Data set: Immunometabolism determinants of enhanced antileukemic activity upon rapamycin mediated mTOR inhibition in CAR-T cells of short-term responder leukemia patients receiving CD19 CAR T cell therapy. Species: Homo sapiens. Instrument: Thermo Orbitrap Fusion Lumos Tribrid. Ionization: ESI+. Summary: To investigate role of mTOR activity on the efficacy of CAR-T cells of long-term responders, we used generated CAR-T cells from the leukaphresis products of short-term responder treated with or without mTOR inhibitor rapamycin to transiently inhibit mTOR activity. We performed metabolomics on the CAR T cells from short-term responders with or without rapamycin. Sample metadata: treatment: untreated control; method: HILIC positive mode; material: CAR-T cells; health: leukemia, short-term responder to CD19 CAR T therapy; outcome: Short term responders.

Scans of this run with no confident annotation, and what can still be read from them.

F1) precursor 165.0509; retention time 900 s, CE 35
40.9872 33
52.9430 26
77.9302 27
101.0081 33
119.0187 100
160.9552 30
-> Reads as magnesium adduct ion (MgC6H9N2O2+). A better scan would help confirm this.

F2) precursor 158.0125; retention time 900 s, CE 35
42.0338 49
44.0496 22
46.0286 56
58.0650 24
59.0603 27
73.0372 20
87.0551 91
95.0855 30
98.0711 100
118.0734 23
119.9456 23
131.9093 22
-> Reads as inorganic or metal-containing ion. A better scan would help confirm this.

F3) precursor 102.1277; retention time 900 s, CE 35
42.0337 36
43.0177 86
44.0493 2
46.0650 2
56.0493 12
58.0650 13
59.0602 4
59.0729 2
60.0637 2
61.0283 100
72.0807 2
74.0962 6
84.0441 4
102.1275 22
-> Composition C6H16N+; not identified further. Much of the strong signal is not assigned to this ion.

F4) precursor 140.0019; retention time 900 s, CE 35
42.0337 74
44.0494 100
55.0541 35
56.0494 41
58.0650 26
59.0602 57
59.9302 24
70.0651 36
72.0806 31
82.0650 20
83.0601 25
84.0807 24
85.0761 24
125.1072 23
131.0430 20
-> Reads as inorganic or metal-containing ion. A better scan would help confirm this.

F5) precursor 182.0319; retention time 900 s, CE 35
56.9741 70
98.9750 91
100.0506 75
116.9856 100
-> Reads as inorganic or metal-containing ion.

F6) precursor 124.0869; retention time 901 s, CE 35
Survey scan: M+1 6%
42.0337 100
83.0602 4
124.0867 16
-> Ion C6H10N3+, likely [M+H]+ of C6H9N3; structure open.
Structure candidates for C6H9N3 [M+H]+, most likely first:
- 3,3'-Iminobispropanenitrile, N#CCCNCCC#N, p=0.30
- 2-amino-4,6-dimethylpyrimidine, Cc1cc(C)nc(N)n1, p=0.14
- 2,5-dimethylpyrimidin-4-amine, Cc1ncc(C)c(N)n1, p=0.10
- something else, p=0.46
Peak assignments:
- 42.0337 C2H4N+ (loss of C4H6N2)
- 83.0602 C4H7N2+ (loss of C2H3N)
- 124.0867 C6H10N3+ precursor

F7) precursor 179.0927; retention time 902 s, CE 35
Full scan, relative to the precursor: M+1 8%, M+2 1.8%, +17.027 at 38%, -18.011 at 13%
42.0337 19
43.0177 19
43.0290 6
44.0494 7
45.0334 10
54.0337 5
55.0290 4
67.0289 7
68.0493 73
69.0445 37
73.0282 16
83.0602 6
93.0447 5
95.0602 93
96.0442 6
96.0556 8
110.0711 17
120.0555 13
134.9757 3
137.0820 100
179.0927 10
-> Ion C8H11N4O+, likely [M+H]+ of C8H10N4O; structure open.
Peak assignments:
- 42.0337 C2H4N+
- 43.0177 C2H3O+
- 44.0494 C2H6N+
- 45.0334 C2H5O+
- 54.0337 C3H4N+
- 55.0290 C2H3N2+
- 67.0289 C3H3N2+
- 68.0493 C4H6N+
- 69.0445 C3H5N2+
- 83.0602 C4H7N2+ (loss of C4H4N2O)
- 93.0447 C5H5N2+ (loss of C3H6N2O)
- 95.0602 C5H7N2+ (loss of C3H4N2O)
- 96.0442 C5H6NO+ (loss of C3H5N3)
- 96.0556 C4H6N3+ (loss of C4H5NO)
- 110.0711 C5H8N3+ (loss of C3H3NO)
- 120.0555 C6H6N3+ (loss of C2H5NO)
- 137.0820 C6H9N4+ (loss of C2H2O)
- 179.0927 C8H11N4O+ precursor

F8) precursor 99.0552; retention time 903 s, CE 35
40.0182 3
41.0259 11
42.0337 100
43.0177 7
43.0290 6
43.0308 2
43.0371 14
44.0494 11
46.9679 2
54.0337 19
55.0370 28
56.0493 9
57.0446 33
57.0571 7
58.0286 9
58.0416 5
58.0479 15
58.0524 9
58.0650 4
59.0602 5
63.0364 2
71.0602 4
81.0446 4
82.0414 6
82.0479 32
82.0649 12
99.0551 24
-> Ion C4H7N2O+, likely [M+H]+ of C4H6N2O; structure open. The spectrum may be mixed.
Peak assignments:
- 42.0337 C2H4N+ (loss of C2H3NO)
- 43.0177 C2H3O+ (loss of C2H4N2)
- 44.0494 C2H6N+ (loss of C2HNO)
- 54.0337 C3H4N+ (loss of CH3NO)
- 56.0493 C3H6N+ (loss of HNCO)
- 57.0446 C2H5N2+ (loss of C2H2O)
- 58.0286 C2H4NO+ (loss of C2H3N)
- 81.0446 C4H5N2+ (loss of H2O)
- 99.0551 C4H7N2O+ precursor

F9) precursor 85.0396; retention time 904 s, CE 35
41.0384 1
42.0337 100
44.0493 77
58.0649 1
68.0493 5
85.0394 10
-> Ion C3H5N2O+, likely [M+H]+ of C3H4N2O; structure open. The spectrum may be mixed.
Structure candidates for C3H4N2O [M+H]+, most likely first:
- 2-methyl-1,3,4-oxadiazole, Cc1nnco1, p=0.10
- something else, p=0.90
Peak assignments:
- 42.0337 C2H4N+ (loss of HNCO)
- 85.0394 C3H5N2O+ precursor

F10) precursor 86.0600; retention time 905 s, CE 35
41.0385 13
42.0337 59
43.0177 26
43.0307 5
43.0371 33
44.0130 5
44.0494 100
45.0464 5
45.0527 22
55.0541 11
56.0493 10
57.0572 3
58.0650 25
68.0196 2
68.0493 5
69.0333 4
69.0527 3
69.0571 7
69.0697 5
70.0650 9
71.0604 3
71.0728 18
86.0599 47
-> Ion C4H8NO+, likely [M+H]+ of C4H7NO; structure open. The spectrum may be mixed.
Peak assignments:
- 41.0385 C3H5+ (loss of CH3NO)
- 42.0337 C2H4N+ (loss of C2H4O)
- 43.0177 C2H3O+ (loss of C2H5N)
- 44.0130 CH2NO+ (loss of C3H6)
- 44.0494 C2H6N+ (loss of C2H2O)
- 56.0493 C3H6N+ (loss of CH2O)
- 58.0650 C3H8N+ (loss of CO)
- 68.0493 C4H6N+ (loss of H2O)
- 69.0333 C4H5O+ (loss of NH3)
- 86.0599 C4H8NO+ precursor

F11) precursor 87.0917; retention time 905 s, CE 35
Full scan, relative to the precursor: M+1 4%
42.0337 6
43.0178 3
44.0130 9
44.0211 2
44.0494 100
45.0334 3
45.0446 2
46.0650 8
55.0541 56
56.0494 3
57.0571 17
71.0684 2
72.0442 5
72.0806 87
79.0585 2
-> Composition C4H11N2+; not identified further.

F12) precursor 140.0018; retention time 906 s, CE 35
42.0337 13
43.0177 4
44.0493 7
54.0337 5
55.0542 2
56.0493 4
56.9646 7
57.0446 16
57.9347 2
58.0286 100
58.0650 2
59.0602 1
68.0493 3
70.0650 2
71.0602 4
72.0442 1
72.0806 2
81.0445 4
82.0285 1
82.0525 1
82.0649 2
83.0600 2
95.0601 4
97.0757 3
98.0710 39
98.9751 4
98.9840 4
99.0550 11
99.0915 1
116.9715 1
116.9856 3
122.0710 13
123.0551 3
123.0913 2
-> Reads as inorganic or metal-containing ion. A better scan would help confirm this. The spectrum may be mixed.

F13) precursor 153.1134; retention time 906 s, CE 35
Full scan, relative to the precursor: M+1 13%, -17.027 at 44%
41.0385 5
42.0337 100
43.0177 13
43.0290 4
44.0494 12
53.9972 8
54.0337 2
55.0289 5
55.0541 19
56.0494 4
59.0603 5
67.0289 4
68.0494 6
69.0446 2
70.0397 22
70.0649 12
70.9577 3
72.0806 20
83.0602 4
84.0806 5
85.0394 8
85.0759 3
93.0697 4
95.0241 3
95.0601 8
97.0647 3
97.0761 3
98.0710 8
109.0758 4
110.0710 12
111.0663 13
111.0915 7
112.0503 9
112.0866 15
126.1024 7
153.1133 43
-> Ion C7H13N4+, likely [M+H]+ of C7H12N4; structure open.
Peak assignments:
- 41.0385 C3H5+
- 42.0337 C2H4N+
- 44.0494 C2H6N+
- 55.0289 C2H3N2+ (loss of C5H10N2)
- 55.0541 C4H7+ (loss of C3H6N4)
- 59.0603 C2H7N2+ (loss of C5H6N2)
- 68.0494 C4H6N+ (loss of C3H7N3)
- 70.0649 C4H8N+ (loss of C3H5N3)
- 72.0806 C4H10N+ (loss of C3H3N3)
- 83.0602 C4H7N2+ (loss of C3H6N2)
- 84.0806 C5H10N+ (loss of C2H3N3)
- 95.0601 C5H7N2+ (loss of C2H6N2)
- 98.0710 C4H8N3+ (loss of C3H5N)
- 110.0710 C5H8N3+ (loss of C2H5N)
- 111.0663 C4H7N4+ (loss of C3H6)
- 111.0915 C6H11N2+ (loss of CH2N2)
- 112.0866 C5H10N3+ (loss of C2H3N)
- 126.1024 C6H12N3+ (loss of HCN)
- 153.1133 C7H13N4+ precursor

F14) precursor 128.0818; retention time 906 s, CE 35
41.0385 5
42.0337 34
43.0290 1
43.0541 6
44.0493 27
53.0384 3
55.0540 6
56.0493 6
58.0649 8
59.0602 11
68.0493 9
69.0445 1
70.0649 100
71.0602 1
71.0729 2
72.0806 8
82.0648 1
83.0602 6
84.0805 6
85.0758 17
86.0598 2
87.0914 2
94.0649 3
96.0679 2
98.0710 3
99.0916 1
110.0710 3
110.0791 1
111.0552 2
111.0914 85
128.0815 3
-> Ion formula probably C5H10N3O+. The spectrum may be mixed.
Peak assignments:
- 41.0385 C3H5+ (loss of C2H5N3O)
- 42.0337 C2H4N+ (loss of C3H6N2O)
- 43.0541 C3H7+ (loss of C2H3N3O)
- 44.0493 C2H6N+ (loss of C3H4N2O)
- 55.0540 C4H7+ (loss of CH3N3O)
- 56.0493 C3H6N+ (loss of C2H4N2O)
- 58.0649 C3H8N+ (loss of C2H2N2O)
- 59.0602 C2H7N2+ (loss of C3H3NO)
- 68.0493 C4H6N+ (loss of CH4N2O)
- 70.0649 C4H8N+ (loss of CH2N2O)
- 72.0806 C4H10N+ (loss of CN2O)
- 83.0602 C4H7N2+ (loss of CH3NO)
- 85.0758 C4H9N2+ (loss of HNCO)
- 128.0815 C5H10N3O+ precursor

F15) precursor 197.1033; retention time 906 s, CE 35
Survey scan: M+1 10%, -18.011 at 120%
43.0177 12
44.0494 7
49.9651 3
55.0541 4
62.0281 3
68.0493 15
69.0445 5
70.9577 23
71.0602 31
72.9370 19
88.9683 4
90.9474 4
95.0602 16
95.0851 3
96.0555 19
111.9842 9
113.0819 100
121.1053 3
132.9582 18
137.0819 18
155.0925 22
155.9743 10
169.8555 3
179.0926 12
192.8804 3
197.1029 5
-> Composition C8H13N4O2+; not identified further. A better scan would help confirm this.
Peak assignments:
- 43.0177 C2H3O+
- 44.0494 C2H6N+
- 68.0493 C4H6N+
- 69.0445 C3H5N2+
- 71.0602 C3H7N2+
- 95.0602 C5H7N2+
- 96.0555 C4H6N3+
- 113.0819 C4H9N4+ (loss of C4H4O2)
- 137.0819 C6H9N4+ (loss of C2H4O2)
- 155.0925 C6H11N4O+ (loss of C2H2O)
- 179.0926 C8H11N4O+ (loss of H2O)
- 197.1029 C8H13N4O2+ precursor
